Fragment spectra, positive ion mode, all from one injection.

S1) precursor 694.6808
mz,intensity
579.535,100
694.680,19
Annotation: Likely inorganic or metal-containing ion. (p = 0.80). Elutes at 523 s.

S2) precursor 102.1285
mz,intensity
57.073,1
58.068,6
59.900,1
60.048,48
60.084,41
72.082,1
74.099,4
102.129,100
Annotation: Best ion formula, uncertain: C6H16N+. Elutes at 527 s.

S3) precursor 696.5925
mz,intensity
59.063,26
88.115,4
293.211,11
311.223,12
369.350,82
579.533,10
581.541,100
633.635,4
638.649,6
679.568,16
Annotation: Neutral losses: NH3 to 679.568. Best ion formula, uncertain: C45H78NO4+. Class: Steroids and steroid derivatives. (p = 0.73). Elutes at 529 s.

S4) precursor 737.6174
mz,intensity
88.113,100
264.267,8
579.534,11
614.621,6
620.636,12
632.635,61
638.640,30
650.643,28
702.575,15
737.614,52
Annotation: Best ion formula, uncertain: C47H81N2O4+. This ion alone may not settle the call. Elutes at 529 s.

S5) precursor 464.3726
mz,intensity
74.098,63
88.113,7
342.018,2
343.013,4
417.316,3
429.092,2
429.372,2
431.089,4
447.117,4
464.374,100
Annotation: Best ion formula, uncertain: C28H50NO4+. This scan alone may not settle the call. Elutes at 531 s.

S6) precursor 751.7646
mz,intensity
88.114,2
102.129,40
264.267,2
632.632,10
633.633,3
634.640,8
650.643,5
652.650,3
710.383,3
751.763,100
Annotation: By mass alone: 102.129 C6H16N+. Formula candidates: C48H99N2O3+ (score 0.29, explains 55%). Elutes at 535 s.

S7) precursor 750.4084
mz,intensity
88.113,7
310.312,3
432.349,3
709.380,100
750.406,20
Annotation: By mass alone: 88.113 C5H14N+. Formula candidates: C39H60NO13+ (score 0.09, explains 100%). Elutes at 541 s.

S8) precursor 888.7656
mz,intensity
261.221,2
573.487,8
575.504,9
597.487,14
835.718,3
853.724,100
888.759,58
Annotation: Likely formula C55H98O7 ([M+NH4]+, ion C55H102NO7+). (p = 0.99). Elutes at 542 s.

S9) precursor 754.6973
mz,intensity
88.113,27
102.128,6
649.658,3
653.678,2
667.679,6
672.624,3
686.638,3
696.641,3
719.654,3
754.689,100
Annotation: Neutral losses: C5H8 to 686.638. The ion is C46H92NO6+. This scan alone may not settle the call. (p = 0.93). Elutes at 547 s.

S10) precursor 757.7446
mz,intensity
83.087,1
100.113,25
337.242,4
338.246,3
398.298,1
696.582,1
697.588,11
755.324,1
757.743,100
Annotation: By mass alone: 100.113 C6H14N+, 83.087 C6H11+. Elutes at 555 s.

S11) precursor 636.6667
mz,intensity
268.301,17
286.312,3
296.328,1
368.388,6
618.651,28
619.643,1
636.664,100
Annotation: The ion is C42H86NO2+. Elutes at 556 s.

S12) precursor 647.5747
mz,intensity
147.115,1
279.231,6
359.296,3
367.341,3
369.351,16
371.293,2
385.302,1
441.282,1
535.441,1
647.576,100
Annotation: A weak lead: CE 18:3, C45H74O2, [M+H]+. (p = 0.51). Elutes at 556 s.

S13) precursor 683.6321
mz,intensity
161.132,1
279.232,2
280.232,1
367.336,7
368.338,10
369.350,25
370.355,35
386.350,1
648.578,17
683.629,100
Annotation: Best ion formula, uncertain: C44H84NaO3+. This ion alone may not settle the call. (p = 0.79). Elutes at 556 s.

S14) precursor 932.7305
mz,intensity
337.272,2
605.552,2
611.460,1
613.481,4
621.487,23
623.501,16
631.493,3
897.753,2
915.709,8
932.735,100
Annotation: Neutral losses: NH3 to 915.709. Best ion formula, uncertain: C59H98NO7+. (p = 0.59). Elutes at 557 s.

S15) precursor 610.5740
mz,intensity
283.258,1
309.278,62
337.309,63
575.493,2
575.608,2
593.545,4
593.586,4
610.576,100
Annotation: Best ion formula, uncertain: C38H76NO4+. (p = 0.66). Elutes at 566 s.

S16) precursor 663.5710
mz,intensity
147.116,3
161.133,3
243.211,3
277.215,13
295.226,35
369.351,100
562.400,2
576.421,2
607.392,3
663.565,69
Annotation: Formula candidates: C45H75O3+ (score 0.63, explains 77%). The first would be C45H74O3 as [M+H]+. Elutes at 566 s.

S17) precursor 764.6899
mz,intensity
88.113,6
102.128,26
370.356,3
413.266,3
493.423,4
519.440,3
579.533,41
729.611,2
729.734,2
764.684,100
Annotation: By mass alone: 102.128 C6H16N+, 88.113 C5H14N+. Elutes at 568 s.

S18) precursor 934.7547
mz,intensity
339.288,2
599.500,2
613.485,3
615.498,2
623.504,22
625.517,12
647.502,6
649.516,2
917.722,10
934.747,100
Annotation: Likely formula C59H96O7 ([M+NH4]+, ion C59H100NO7+). Class: Glycerolipids. (p = 0.89). Elutes at 573 s.

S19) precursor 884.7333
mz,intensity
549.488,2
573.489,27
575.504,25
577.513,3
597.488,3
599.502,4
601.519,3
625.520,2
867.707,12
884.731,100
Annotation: Neutral losses: NH3 to 867.707. Best ion formula, uncertain: C55H98NO7+. Elutes at 574 s.

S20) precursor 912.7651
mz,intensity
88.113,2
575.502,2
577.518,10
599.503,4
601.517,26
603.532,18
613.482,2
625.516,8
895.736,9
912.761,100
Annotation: Neutral losses: NH3 to 895.736. Best ion formula, uncertain: C57H102NO7+. Elutes at 590 s.

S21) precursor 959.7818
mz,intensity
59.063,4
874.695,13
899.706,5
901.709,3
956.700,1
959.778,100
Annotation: Best ion formula, uncertain: C61H103N2O6+. This ion alone may not settle the call. (p = 0.62). Elutes at 590 s.

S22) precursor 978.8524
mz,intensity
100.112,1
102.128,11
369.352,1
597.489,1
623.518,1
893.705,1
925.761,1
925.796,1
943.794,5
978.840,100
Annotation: The ion is C63H112NO6+. Class: Glycerolipids. This scan alone may not settle the call. (p = 0.93). Elutes at 593 s.

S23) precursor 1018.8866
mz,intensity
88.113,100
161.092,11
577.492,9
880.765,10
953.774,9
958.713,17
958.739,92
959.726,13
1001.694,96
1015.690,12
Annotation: Best ion formula, uncertain: C66H116NO6+. This scan alone may not settle the call. Elutes at 621 s.

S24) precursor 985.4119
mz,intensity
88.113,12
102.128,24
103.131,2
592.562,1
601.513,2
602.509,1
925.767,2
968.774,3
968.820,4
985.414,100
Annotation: By mass alone: 102.128 C6H16N+, 88.113 C5H14N+. Elutes at 629 s.

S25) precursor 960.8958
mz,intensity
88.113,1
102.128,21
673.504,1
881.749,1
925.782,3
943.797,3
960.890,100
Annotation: Best ion formula, uncertain: C61H118NO6+. (p = 0.83). Elutes at 636 s.

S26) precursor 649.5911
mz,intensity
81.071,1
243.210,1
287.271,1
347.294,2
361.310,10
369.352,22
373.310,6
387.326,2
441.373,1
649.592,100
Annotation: A weak lead: CE 18:2, C45H76O2, [M+H]+. (p = 0.57). Elutes at 640 s.

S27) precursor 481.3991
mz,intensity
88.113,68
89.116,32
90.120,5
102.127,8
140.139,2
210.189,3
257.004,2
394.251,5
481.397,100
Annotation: By mass alone: 102.127 C6H16N+, 88.113 C5H14N+. Elutes at 650 s.

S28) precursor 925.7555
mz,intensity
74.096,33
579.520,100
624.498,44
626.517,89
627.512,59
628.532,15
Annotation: Best ion formula, uncertain: C57H106KO6+. This ion alone may not settle the call. Elutes at 651 s.

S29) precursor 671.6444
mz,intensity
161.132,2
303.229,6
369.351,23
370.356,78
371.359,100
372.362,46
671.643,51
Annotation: Best ion formula, uncertain: C44H83N2O2+. This ion alone may not settle the call. (p = 0.67). Elutes at 656 s.

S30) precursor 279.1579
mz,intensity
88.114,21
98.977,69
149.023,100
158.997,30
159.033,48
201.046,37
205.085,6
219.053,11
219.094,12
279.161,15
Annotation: Probably not a sample metabolite as such: calcium adduct ion, CaC10H27N2O4+. (p = 0.73). Elutes at 665 s.

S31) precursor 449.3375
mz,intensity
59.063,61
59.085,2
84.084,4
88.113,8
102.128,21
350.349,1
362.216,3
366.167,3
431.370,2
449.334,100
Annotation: By mass alone: 102.128 C6H16N+, 88.113 C5H14N+. Elutes at 665 s.

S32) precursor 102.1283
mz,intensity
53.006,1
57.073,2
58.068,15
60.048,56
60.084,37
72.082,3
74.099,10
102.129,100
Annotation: Best ion formula, uncertain: C6H16N+. Much of the strong signal is not assigned to this ion. Elutes at 670 s.

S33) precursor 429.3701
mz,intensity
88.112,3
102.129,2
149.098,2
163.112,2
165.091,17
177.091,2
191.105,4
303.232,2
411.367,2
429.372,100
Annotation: Best ion formula, uncertain: C29H49O2+. This scan alone may not settle the call. (p = 0.84). Elutes at 671 s.

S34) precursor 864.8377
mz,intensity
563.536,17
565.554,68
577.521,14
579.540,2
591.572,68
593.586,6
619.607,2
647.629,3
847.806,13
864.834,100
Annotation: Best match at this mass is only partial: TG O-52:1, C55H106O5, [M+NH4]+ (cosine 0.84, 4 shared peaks). Elutes at 671 s.

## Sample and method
Organism or sample type: Homo sapiens
Sample: treatment: rest; method: reversed-phase LC-MS, positive mode, QTOF; clinical group: scleroderma with PAH; material: plasma
Data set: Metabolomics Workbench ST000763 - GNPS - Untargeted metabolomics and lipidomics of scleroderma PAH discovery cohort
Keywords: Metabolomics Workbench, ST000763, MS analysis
